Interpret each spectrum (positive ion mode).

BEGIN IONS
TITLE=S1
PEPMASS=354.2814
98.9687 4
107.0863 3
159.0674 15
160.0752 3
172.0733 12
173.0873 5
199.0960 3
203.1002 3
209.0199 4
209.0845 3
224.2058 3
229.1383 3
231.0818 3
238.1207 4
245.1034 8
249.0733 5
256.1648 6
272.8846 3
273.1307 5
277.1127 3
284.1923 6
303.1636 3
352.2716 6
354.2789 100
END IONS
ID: Best ion formula, uncertain: C24H36NO+. This scan alone may not settle the call. Retention time: 5.8 min.

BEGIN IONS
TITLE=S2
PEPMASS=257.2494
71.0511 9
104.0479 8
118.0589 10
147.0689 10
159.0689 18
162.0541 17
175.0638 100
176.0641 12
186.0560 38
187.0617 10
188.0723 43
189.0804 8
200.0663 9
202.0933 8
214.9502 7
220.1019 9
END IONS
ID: Best ion formula, uncertain: C16H33O2+. This scan alone may not settle the call. Some main peaks are unassigned, so the spectrum may be mixed. Retention time: 6.4 min.

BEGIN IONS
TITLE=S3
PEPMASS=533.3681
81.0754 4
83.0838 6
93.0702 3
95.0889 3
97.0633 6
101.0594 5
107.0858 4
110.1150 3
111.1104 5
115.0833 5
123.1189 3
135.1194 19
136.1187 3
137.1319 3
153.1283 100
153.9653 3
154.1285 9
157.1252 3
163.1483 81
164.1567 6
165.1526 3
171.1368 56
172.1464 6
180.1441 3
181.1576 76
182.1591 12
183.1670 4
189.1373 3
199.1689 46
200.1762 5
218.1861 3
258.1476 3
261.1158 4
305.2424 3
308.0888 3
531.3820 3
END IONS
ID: Tentatively CCCCCCCCCC(CC(=O)OC(CCCCCCC)CC(=O)O)OC1OC(C)C(O)C(O)C1O or a related isomer (C28H52O9, [M+H]+). Likely class: Fatty Acyls. (p = 0.52). Retention time: 5.8 min.
Chance of each structure for C28H52O9 [M+H]+: CCCCCCCCCC(CC(=O)OC(CCCCCCC)CC(=O)O)OC1OC(C)C(O)C(O)C1O (26%); CCCCCCCCCC(CC(=O)O)OC(=O)CC(CCCCCCC)OC1OC(C)C(O)C(O)C1O (18%); something else (56%)
Fragment ions: 83.0838 = C6H11+; 97.0633 = C6H9O+; 101.0594 = C5H9O2+; 107.0858 = C8H11+; 153.1283 = C10H17O+; 163.1483 = C12H19+; 171.1368 = C10H19O2+; 181.1576 = C12H21O+; 199.1689 = C12H23O2+

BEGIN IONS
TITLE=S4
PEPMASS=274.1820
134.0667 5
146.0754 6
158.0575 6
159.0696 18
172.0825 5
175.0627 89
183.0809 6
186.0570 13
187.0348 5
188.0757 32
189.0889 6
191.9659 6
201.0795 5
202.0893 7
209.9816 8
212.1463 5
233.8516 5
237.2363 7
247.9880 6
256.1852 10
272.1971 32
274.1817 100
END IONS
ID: Best ion formula, uncertain: C17H24NO2+. This scan alone may not settle the call. (p = 0.77). Retention time: 5.5 min.
Chance of each structure for C17H23NO2 [M+H]+: 1-hydroxy-2-octylquinolin-4-one, CCCCCCCCc1cc(=O)c2ccccc2n1O (5%); 2-heptyl-1-methoxy-4(1H)-quinolinone, CCCCCCCc1cc(=O)c2ccccc2n1OC (4%); 3-hydroxy-2-octyl-1H-quinolin-4-one, CCCCCCCCc1nc2ccccc2c(O)c1O (in silico) (4%); something else (87%)
Fragment ions: 189.0889 = C12H13O2+ (C5H11N lost); 274.1817 = precursor

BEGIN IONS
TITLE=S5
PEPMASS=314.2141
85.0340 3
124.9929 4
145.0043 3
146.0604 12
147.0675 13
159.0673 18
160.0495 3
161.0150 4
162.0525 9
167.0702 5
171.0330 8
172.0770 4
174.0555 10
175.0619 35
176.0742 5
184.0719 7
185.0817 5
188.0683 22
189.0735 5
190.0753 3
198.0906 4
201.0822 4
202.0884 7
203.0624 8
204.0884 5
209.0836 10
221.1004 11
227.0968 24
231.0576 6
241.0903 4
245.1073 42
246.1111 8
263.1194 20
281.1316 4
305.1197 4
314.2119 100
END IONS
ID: Best ion formula, uncertain: C20H28NO2+. Retention time: 5.2 min.

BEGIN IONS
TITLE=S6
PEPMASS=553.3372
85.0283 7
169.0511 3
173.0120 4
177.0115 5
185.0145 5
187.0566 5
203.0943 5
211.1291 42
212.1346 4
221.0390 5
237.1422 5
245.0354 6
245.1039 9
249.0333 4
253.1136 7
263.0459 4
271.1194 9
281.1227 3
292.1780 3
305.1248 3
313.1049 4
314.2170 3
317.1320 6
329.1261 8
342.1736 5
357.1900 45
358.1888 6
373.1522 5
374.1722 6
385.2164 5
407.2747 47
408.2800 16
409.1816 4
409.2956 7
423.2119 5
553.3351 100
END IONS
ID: C28H50NaO9+; most likely C28H50O9 as [M+Na]+. No structure assigned. Likely class: Fatty Acyls. This scan alone may not settle the call. (p = 0.92). Retention time: 5.6 min.
Chance of each structure for C28H50O9 [M+Na]+: CCCCCCC=CCC(CC(=O)OC(CCCCCCC)CC(=O)O)OC1OC(C)C(O)C(O)C1O (18%); CCCCCCCC=CC(CC(=O)O)OC(=O)CC(CCCCCCC)OC1OC(C)C(O)C(O)C1O (in silico) (6%); something else (76%)
Fragment ions: 85.0283 = C4H5O2+; 169.0511 = C8H9O4+; 187.0566 = C6H12NaO5+; 211.1291 = C10H20NaO3+; 245.1039 = C11H17O6+; 271.1194 = C13H19O6+; 281.1227 = C11H21O8+; 305.1248 = C13H21O8+; 329.1261 = C15H21O8+; 385.2164 = C18H34NaO7+; 407.2747 = C22H40NaO5+; 409.1816 = C19H30NaO8+; 553.3351 = precursor

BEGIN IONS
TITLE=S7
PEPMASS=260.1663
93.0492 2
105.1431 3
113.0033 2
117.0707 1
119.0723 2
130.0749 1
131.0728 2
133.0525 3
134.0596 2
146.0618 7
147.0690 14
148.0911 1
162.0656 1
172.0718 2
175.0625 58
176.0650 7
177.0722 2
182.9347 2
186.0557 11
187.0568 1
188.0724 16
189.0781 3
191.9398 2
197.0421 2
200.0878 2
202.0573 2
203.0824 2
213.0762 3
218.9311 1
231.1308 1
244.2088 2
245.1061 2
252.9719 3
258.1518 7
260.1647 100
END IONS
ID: C16H22NO2+; most likely C16H21NO2 as [M+H]+. No structure assigned. (p = 0.77). Retention time: 5.9 min.
Chance of each structure for C16H21NO2 [M+H]+: 2-heptyl-3-hydroxy-4(1H)-Quinolone, CCCCCCCc1nc2ccccc2c(O)c1O (38%); something else (62%)
Fragment ions: 146.0618 = C9H8NO+; 188.0724 = C11H10NO2+ (C5H12 lost); 260.1647 = precursor

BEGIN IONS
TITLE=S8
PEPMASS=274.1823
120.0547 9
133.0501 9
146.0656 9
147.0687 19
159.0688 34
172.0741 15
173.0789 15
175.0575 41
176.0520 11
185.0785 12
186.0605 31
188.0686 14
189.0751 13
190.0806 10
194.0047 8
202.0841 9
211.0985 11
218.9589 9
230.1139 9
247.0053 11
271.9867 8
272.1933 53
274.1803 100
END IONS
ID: Probably not a sample metabolite as such: calcium adduct ion, CaC16H28N+. (p = 0.61). Retention time: 6.3 min.

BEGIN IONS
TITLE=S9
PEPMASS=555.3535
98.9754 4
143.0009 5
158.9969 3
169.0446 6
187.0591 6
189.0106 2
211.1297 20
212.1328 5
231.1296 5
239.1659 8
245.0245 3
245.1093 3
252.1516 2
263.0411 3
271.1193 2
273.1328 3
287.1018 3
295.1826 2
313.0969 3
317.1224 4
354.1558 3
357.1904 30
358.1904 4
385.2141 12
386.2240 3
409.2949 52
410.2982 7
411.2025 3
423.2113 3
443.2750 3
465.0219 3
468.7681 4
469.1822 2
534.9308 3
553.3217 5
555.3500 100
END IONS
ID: Tentatively CCCCCCCCCC(CC(=O)O)OC(=O)CC(CCCCCCC)OC1OC(C)C(O)C(O)C1O or a related isomer (C28H52O9, [M+Na]+). Likely class: Fatty Acyls. (p = 0.51). Retention time: 5.7 min.
Chance of each structure for C28H52O9 [M+Na]+: CCCCCCCCCC(CC(=O)O)OC(=O)CC(CCCCCCC)OC1OC(C)C(O)C(O)C1O (41%); CCCCCCCCCC(CC(=O)OC(CCCCCCC)CC(=O)O)OC1OC(C)C(O)C(O)C1O (14%); something else (45%)
Fragment ions: 211.1297 = C10H20NaO3+; 239.1659 = C14H23O3+; 271.1193 = C13H19O6+; 411.2025 = C19H32NaO8+; 555.3500 = precursor

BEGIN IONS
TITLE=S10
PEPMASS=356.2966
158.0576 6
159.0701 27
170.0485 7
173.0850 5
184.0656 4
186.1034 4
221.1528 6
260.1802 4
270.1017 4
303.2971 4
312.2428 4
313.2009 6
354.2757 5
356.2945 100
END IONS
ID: Ion formula C24H38NO+; adduct and structure open. This scan alone may not settle the call. Retention time: 6.4 min.

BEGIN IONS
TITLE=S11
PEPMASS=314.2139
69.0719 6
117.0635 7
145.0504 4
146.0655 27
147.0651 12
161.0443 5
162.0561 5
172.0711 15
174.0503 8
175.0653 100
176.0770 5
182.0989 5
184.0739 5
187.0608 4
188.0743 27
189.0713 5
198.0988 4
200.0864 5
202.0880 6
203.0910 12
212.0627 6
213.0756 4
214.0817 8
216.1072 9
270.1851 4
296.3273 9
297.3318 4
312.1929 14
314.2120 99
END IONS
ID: Probably not a sample metabolite as such: calcium adduct ion, CaC17H33NNa+. (p = 0.69). Retention time: 6.4 min.

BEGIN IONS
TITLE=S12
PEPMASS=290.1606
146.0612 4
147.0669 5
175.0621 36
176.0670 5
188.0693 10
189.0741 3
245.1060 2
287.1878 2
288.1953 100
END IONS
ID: Best ion formula, uncertain: C14H20N5O2+. Some main peaks are unassigned, so the spectrum may be mixed. Retention time: 5.3 min.

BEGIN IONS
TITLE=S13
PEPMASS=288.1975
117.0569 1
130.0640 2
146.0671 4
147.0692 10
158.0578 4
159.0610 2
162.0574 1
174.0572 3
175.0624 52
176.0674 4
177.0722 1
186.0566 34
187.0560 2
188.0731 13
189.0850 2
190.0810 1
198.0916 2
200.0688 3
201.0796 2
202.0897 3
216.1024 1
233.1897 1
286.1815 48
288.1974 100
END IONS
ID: Probably not a sample metabolite as such: calcium adduct ion, CaC17H30N+. (p = 0.56). Retention time: 5.5 min.

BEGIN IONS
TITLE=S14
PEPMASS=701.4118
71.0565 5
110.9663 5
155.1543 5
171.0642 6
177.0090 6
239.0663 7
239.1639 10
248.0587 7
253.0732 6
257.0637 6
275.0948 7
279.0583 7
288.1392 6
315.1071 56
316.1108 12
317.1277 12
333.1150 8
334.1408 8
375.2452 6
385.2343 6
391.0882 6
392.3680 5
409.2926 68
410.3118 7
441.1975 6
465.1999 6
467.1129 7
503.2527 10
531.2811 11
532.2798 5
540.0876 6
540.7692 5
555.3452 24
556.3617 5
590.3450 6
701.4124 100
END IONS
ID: Best ion formula, uncertain: C34H62NaO13+. This scan alone may not settle the call. (p = 0.74). Retention time: 5.3 min.
Fragment ions: 253.0732 = C12H13O6+; 275.0948 = C8H19O10+; 279.0583 = C6H15O12+; 391.0882 = C13H20NaO12+; 465.1999 = C20H33O12+; 503.2527 = C24H39O11+; 555.3452 = C28H52NaO9+; 701.4124 = precursor

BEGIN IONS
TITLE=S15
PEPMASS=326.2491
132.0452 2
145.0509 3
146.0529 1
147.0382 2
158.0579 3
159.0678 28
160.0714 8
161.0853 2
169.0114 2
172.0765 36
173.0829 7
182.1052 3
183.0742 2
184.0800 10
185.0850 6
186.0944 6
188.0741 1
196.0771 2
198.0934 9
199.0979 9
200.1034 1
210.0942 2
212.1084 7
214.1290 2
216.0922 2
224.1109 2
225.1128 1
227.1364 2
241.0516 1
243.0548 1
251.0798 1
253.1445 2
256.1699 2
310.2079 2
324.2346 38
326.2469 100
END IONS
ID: C22H32NO+; most likely C22H31NO as [M+H]+. No structure assigned. Likely class: Quinolines and derivatives. (p = 0.92). Retention time: 5.1 min.
Chance of each structure for C22H31NO [M+H]+: 2-[(E)-tridec-4-enyl]-1H-quinolin-4-one, CCCCCCCCC=CCCCc1cc(=O)c2ccccc2[nH]1 (30%); something else (70%)
Fragment ions: 132.0452 = C8H6NO+; 172.0765 = C11H10NO+; 198.0934 = C13H12NO+; 212.1084 = C14H14NO+; 256.1699 = C17H22NO+ (C5H10 lost); 326.2469 = precursor

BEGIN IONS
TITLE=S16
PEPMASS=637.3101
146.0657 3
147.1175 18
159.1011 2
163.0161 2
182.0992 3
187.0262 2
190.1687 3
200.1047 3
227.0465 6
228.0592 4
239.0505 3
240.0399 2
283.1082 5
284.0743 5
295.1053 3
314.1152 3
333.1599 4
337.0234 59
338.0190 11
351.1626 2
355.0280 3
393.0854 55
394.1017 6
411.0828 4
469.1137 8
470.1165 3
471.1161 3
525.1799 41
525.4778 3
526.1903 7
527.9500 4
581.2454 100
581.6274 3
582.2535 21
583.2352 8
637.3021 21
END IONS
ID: Best ion formula, uncertain: C33H51O8P2+. (p = 0.58). Retention time: 6.2 min.
Chance of each structure for C33H50O8P2 [M+H]+: CC(C)(C)c1ccc(OP2(=O)OCC3(CO2)COP(=O)(Oc2ccc(C(C)(C)C)cc2C(C)(C)C)OC3)c(C(C)(C)C)c1 (47%); something else (53%)
Fragment ions: 147.1175 = C11H15+; 283.1082 = C14H20O4P+; 393.0854 = C15H23O8P2+; 469.1137 = C21H27O8P2+; 525.1799 = C25H35O8P2+; 581.2454 = C29H43O8P2+ (C4H8 lost); 637.3021 = precursor

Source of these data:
Organism or sample type: Pseudomonas aeruginosa
Instrument: microTOF LC
Study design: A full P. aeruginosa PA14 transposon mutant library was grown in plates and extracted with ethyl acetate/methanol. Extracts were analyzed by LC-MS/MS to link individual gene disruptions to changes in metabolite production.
Extract: ethyl acetate/methanol
Strain: PA14
Genotype: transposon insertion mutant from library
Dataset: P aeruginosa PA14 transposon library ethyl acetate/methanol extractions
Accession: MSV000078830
